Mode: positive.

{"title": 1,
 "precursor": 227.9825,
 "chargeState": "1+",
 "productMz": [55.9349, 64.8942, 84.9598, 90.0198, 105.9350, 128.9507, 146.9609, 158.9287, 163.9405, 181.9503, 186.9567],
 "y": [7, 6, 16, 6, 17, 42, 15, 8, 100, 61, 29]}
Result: Likely inorganic or metal-containing ion. Estimated probability 0.80. Retention time: 726 s.

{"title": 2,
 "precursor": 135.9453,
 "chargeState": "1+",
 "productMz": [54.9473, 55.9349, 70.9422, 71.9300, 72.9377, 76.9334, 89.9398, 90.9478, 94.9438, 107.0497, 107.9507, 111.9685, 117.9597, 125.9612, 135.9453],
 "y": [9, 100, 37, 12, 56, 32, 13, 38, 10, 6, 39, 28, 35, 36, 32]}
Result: Likely inorganic or metal-containing ion. Estimated probability 0.80. Retention time: 735 s.

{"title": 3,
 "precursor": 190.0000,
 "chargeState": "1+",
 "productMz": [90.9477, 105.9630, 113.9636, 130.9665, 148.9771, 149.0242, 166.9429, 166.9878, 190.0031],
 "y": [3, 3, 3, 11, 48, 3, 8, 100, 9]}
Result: Likely inorganic or metal-containing ion. Estimated probability 0.80. Retention time: 727 s.

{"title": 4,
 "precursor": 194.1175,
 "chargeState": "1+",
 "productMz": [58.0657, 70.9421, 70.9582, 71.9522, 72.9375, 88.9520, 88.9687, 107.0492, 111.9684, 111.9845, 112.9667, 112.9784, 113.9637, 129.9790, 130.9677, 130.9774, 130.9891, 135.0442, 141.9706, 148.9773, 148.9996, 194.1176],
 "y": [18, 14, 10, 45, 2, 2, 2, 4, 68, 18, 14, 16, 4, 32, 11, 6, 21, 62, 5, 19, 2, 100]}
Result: Ion C11H16NO2+, likely [M]+ of C11H16NO2; structure open. Some main peaks are unassigned, so the spectrum may be mixed. Retention time: 733 s.

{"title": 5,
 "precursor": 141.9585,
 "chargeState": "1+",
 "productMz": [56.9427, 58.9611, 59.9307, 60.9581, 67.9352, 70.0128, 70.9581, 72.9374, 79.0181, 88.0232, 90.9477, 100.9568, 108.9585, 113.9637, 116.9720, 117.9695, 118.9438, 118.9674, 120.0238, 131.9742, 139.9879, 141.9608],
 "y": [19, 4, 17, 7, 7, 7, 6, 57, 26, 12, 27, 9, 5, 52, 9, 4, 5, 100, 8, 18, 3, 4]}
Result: Likely inorganic or metal-containing ion. Estimated probability 0.80. Retention time: 724 s.

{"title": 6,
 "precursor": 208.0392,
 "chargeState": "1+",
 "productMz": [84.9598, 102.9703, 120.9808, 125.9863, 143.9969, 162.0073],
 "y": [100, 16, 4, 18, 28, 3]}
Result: Probably not a sample metabolite as such: calcium adduct ion, CaC7H10N3O2+. Estimated probability 0.80. Retention time: 723 s.

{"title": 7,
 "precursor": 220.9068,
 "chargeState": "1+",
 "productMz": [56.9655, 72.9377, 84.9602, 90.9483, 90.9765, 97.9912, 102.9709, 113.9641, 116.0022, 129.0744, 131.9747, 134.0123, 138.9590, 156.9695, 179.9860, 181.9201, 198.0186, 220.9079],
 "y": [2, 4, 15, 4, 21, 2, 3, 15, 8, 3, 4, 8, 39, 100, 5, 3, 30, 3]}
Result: Likely inorganic or metal-containing ion. Estimated probability 0.80. Retention time: 724 s.

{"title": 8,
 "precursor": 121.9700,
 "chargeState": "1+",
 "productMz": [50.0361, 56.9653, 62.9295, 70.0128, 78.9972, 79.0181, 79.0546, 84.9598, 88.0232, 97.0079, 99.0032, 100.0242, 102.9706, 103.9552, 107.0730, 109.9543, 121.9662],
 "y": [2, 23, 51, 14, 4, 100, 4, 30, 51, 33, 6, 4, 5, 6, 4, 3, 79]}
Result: Likely inorganic or metal-containing ion. A better scan would help confirm this. Estimated probability 0.78. Retention time: 735 s.

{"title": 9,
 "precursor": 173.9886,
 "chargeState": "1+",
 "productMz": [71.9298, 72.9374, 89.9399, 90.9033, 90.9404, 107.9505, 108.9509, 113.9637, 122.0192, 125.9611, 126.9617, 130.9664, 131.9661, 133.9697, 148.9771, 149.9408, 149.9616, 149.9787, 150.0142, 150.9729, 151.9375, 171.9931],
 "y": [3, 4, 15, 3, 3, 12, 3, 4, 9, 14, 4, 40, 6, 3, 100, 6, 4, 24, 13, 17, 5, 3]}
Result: Likely inorganic or metal-containing ion. Estimated probability 0.80. Retention time: 724 s.

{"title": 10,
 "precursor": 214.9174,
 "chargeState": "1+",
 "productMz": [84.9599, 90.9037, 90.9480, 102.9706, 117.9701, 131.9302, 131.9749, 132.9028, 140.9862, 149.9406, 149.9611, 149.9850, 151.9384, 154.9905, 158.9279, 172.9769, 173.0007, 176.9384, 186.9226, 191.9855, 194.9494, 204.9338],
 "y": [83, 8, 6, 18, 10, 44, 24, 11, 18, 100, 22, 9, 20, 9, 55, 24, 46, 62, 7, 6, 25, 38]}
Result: Likely inorganic or metal-containing ion. Estimated probability 0.80. Retention time: 726 s.

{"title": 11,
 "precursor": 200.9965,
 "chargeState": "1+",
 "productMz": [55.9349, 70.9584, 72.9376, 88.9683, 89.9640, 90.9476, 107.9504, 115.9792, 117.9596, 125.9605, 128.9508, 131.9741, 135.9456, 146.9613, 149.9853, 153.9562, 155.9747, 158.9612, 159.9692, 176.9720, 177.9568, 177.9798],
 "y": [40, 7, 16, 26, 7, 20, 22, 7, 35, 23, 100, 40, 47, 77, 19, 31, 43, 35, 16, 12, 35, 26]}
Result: Likely inorganic or metal-containing ion. Estimated probability 0.80. Retention time: 732 s.

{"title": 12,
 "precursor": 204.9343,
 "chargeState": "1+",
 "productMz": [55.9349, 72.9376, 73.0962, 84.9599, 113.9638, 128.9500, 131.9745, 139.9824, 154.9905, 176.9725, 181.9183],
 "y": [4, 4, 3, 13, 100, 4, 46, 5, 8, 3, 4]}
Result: Likely inorganic or metal-containing ion. Estimated probability 0.80. Retention time: 725 s.

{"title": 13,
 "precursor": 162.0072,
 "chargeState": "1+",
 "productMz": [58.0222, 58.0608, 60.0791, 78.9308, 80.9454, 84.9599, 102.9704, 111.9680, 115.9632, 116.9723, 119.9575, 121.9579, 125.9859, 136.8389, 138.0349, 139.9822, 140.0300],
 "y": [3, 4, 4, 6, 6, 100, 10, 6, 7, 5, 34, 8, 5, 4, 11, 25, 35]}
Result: Likely inorganic or metal-containing ion. Estimated probability 0.80. Retention time: 726 s.

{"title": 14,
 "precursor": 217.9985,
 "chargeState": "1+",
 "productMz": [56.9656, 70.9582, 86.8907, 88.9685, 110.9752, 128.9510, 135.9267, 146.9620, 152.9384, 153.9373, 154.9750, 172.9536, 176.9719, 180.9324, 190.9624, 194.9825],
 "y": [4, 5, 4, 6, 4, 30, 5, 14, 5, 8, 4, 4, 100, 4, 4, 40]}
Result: Likely inorganic or metal-containing ion. Estimated probability 0.80. Retention time: 724 s.

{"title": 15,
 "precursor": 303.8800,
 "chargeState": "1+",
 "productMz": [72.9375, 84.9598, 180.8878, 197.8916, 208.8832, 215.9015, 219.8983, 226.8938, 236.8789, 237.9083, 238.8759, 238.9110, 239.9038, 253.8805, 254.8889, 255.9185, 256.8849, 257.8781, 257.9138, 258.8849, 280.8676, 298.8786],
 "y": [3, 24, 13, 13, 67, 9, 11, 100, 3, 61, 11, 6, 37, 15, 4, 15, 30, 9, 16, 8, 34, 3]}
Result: Likely inorganic or metal-containing ion. Estimated probability 0.80. Retention time: 723 s.

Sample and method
MS platform: Q Exactive
Preparation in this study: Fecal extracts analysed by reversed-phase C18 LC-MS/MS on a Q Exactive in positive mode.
Run type: standard
Title: ONR Primary - Rat - fecal
Accession: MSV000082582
